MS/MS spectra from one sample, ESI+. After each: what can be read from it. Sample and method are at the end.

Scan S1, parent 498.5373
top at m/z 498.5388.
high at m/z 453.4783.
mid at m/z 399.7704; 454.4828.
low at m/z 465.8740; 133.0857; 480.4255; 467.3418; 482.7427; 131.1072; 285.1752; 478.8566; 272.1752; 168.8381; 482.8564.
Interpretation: Losses from the precursor: C2H7N to 453.4783. RT 16.1 min.

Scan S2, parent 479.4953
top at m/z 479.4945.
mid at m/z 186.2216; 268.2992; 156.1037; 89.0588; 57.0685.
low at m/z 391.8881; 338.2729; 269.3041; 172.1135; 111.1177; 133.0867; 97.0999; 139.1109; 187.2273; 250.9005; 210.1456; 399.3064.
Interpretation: Ion formula probably C31H63N2O+. RT 16.6 min.

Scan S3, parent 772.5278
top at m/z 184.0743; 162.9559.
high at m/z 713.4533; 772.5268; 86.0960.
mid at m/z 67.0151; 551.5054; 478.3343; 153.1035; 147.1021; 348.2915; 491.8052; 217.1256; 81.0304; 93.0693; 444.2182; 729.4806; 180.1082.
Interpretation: Losses from the precursor: C3H9N to 713.4533. RT 16.8 min.

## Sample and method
Organism or sample type: Mus musculus
Mass spectrometer: 6545 Q-TOF LC/MS
Run details: latitude and longitude as deposited: 40.00 N, 83.02 W; treatment: untreated control; material: bronchoalveolar lavage fluid; extract: chloroform-methanol-water (1:3:1); health: healthy
Study: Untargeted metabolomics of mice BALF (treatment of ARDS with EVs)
